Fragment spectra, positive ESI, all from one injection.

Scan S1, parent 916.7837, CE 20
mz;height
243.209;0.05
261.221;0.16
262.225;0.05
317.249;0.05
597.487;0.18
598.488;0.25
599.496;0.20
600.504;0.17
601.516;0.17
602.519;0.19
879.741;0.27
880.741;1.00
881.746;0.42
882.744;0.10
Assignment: Ion formula C57H104NO7+; adduct and structure open. Class: Glycerolipids. What was isolated is the M+2 isotope of that ion. RT 6.9 min.

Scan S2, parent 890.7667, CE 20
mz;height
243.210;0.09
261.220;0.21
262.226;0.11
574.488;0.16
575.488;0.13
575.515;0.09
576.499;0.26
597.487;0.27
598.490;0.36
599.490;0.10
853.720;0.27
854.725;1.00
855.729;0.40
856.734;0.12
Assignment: Tentative composition C55H102NO7+. Class: Glycerolipids. What was isolated is the M+2 isotope of that ion. RT 6.9 min.

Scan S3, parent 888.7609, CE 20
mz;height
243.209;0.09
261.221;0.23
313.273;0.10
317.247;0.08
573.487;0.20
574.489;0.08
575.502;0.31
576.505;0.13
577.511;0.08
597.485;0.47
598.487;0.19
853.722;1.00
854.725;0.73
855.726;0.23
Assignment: Ion formula C55H102NO7+; adduct and structure open. RT 6.9 min.

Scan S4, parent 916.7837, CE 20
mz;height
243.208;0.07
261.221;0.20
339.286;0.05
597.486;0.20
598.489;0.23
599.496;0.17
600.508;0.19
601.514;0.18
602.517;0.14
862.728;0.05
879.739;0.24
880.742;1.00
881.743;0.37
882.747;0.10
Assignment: Ion formula C57H104NO7+; adduct and structure open. Class: Glycerolipids. What was isolated is the M+2 isotope of that ion. RT 6.9 min.

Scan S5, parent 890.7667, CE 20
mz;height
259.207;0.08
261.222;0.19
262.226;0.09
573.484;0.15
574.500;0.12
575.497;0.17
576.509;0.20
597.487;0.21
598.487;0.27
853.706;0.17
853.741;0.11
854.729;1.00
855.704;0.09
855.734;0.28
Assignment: Tentative composition C55H102NO7+. What was isolated is the M+2 isotope of that ion. RT 7.0 min.

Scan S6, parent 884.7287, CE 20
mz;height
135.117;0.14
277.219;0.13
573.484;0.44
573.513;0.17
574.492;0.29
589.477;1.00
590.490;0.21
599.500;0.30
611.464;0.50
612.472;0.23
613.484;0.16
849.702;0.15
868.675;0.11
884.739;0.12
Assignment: Tentative composition C55H98NO7+. RT 7.0 min.
Assigned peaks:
- 573.484 = C37H65O4+
- 590.490 = C37H66O5+•
- 599.500 = C39H67O4+
- 611.464 = C39H63O5+
- 612.472 = C39H64O5+•
- 613.484 = C39H65O5+
- 884.739 = C55H98NO7+ (precursor)

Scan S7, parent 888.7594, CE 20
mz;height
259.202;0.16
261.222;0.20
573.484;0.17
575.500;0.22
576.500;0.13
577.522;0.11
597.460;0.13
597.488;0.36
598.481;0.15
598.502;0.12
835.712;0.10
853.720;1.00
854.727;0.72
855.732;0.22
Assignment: Tentative composition C55H102NO7+. This scan alone may not settle the call. RT 7.0 min.

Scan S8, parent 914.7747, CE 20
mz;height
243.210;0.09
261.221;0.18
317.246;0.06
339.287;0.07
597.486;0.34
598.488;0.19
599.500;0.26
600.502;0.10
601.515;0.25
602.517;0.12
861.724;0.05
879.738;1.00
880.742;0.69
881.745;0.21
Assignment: Ion formula C57H104NO7+; adduct and structure open. Class: Glycerolipids. RT 7.0 min.
Assigned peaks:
- 243.210 = C18H27+
- 261.221 = C18H29O+
- 317.246 = C21H33O2+
- 597.486 = C39H65O4+
- 599.500 = C39H67O4+
- 880.742 = C56H98NO6+ loss of CH6O

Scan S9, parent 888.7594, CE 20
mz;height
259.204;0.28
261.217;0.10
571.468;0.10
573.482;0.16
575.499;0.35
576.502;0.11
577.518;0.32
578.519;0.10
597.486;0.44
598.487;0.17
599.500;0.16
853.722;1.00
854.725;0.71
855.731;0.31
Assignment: Tentative composition C55H102NO7+. This scan alone may not settle the call. RT 7.0 min.

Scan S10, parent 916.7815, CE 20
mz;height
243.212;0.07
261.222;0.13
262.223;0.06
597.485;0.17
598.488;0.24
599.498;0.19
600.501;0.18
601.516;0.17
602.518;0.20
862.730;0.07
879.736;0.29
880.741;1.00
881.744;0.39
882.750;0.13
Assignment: Ion formula C57H104NO7+; adduct and structure open. Class: Glycerolipids. What was isolated is the M+2 isotope of that ion. RT 7.0 min.

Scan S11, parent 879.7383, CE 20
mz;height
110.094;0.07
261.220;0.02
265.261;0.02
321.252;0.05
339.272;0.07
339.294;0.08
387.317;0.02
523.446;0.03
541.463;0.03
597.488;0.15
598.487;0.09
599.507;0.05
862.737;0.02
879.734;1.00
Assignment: No formula scored well. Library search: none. RT 7.0 min.

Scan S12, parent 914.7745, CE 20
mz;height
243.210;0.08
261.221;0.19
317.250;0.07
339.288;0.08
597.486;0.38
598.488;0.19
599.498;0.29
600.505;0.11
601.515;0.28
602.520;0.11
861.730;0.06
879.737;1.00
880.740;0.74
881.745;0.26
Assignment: Ion formula C57H104NO7+; adduct and structure open. RT 7.0 min.

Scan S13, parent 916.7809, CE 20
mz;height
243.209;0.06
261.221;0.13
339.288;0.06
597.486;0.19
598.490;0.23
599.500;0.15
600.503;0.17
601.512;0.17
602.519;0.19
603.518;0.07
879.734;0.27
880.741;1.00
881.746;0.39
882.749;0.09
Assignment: Ion formula C57H104NO7+; adduct and structure open. Class: Glycerolipids. What was isolated is the M+2 isotope of that ion. RT 7.0 min.

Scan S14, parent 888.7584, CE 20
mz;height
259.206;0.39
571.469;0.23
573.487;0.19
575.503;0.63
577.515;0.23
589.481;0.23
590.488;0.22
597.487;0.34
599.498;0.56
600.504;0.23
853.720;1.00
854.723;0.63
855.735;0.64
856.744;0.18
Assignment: Tentative composition C55H102NO7+. Class: Glycerolipids. RT 7.0 min.
Assigned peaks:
- 259.206 = C18H27O+
- 571.469 = C37H63O4+
- 573.487 = C37H65O4+
- 575.503 = C37H67O4+
- 589.481 = C37H65O5+
- 590.488 = C37H66O5+•
- 854.723 = C54H96NO6+ loss of CH6O
- 855.735 = C54H97NO6+•
- 856.744 = C54H98NO6+ loss of CH4O

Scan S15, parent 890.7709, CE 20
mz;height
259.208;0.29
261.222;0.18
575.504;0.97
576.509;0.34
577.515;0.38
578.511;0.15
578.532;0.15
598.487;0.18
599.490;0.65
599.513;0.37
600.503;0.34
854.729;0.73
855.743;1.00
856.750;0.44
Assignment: Ion formula C55H104NO7+; adduct and structure open. Class: Glycerolipids. This scan alone may not settle the call. RT 7.0 min.
Assigned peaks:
- 261.222 = C18H29O+
- 575.504 = C37H67O4+
- 578.511 = C36H68NO4+
- 599.490 = C35H67O7+
- 855.743 = C55H99O6+ loss of H2O + NH3
- 856.750 = C55H100O6+•

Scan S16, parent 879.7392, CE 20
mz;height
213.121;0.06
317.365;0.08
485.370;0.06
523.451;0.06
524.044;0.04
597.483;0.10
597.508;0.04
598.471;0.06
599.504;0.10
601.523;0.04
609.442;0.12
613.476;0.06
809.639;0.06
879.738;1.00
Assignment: Tentative composition C57H99O6+. RT 7.0 min.

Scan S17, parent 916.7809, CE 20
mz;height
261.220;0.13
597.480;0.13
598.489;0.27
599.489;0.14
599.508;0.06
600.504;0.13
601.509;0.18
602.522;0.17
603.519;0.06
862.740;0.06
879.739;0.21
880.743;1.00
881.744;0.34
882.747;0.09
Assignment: Ion formula C57H104NO7+; adduct and structure open. Class: Glycerolipids. What was isolated is the M+2 isotope of that ion. RT 7.0 min.

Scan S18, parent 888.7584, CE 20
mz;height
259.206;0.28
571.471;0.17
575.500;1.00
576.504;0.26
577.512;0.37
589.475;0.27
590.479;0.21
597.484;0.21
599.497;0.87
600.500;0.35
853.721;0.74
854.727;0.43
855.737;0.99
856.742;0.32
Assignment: Tentative composition C55H102NO7+. This scan alone may not settle the call. RT 7.0 min.

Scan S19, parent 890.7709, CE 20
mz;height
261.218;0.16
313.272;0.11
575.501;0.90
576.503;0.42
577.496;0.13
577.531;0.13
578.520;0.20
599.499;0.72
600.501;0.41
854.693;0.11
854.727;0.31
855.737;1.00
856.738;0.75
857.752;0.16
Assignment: Tentative composition C55H102NO7+. Class: Glycerolipids. What was isolated is the M+2 isotope of that ion. RT 7.0 min.

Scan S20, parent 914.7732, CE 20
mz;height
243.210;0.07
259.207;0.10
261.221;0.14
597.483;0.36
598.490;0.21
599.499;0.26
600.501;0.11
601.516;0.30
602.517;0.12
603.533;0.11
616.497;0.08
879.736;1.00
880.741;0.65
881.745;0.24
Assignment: Ion formula C57H104NO7+; adduct and structure open. RT 7.0 min.

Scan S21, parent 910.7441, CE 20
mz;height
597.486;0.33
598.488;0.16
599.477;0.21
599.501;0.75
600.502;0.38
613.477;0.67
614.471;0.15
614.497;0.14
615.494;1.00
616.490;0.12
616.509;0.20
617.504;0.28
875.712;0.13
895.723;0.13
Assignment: Ion formula C57H100NO7+; adduct and structure open. Class: Glycerolipids. RT 7.0 min.
Assigned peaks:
- 597.486 = C39H65O4+
- 599.501 = C39H67O4+
- 600.502 = C38H66NO4+
- 614.497 = C35H68NO7+
- 616.490 = C38H66NO5+
- 616.509 = C39H68O5+•
- 617.504 = C38H67NO5+•
- 875.712 = C57H95O6+ loss of H2O + NH3
- 895.723 = C56H97NO7+•

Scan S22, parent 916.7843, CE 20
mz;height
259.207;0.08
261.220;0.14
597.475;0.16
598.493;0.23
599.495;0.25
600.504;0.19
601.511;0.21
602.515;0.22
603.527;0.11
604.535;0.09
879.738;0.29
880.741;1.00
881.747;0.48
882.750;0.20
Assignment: Ion formula C57H104NO7+; adduct and structure open. Class: Glycerolipids. What was isolated is the M+2 isotope of that ion. RT 7.0 min.

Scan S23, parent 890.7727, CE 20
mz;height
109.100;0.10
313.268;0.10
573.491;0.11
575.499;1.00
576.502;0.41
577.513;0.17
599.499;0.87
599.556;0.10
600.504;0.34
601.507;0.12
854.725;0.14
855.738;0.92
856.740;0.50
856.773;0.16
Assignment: Ion formula C55H104NO7+; adduct and structure open. This scan alone may not settle the call. RT 7.0 min.

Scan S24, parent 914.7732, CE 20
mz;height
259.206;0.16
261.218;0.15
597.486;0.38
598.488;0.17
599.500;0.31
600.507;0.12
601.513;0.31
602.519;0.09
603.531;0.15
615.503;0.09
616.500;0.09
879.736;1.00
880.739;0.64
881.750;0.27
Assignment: Ion formula C57H104NO7+; adduct and structure open. RT 7.0 min.

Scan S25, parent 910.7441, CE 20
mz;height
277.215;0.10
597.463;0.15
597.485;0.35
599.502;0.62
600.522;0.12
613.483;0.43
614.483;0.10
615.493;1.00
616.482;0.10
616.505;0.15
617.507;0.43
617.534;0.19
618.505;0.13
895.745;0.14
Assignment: Ion formula C57H100NO7+; adduct and structure open. Class: Glycerolipids. RT 7.0 min.
Assigned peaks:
- 277.215 = C18H29O2+
- 597.463 = C34H63NO7+•
- 597.485 = C39H65O4+
- 599.502 = C39H67O4+
- 600.522 = C35H70NO6+
- 613.483 = C39H65O5+
- 616.505 = C39H68O5+•
- 617.534 = C36H73O7+

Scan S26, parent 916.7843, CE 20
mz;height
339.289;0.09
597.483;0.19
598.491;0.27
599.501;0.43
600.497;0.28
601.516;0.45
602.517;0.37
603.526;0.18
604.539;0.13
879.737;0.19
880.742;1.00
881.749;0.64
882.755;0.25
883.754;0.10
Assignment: Ion formula C57H104NO7+; adduct and structure open. Class: Glycerolipids. What was isolated is the M+2 isotope of that ion. RT 7.0 min.

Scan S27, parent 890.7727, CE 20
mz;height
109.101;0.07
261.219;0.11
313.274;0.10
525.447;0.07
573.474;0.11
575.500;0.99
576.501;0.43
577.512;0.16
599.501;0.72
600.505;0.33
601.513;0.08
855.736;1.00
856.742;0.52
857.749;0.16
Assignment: Ion formula C55H104NO7+; adduct and structure open. RT 7.1 min.

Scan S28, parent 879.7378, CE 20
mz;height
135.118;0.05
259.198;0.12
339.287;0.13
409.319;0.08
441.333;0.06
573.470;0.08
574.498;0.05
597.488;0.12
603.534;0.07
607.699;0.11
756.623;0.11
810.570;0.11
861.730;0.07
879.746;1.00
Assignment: Tentative composition C57H99O6+. RT 7.1 min.

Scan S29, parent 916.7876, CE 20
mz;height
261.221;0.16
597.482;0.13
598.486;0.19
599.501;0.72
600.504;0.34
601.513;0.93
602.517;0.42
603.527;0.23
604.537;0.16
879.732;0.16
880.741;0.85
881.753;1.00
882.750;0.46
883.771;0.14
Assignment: Tentative composition C57H106NO7+. This scan alone may not settle the call. RT 7.1 min.

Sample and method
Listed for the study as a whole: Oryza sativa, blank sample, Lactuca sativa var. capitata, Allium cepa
MS platform: Waters Xevo G2 Q-Tof
This injection: tissue: seed; organism: Glycine max
Data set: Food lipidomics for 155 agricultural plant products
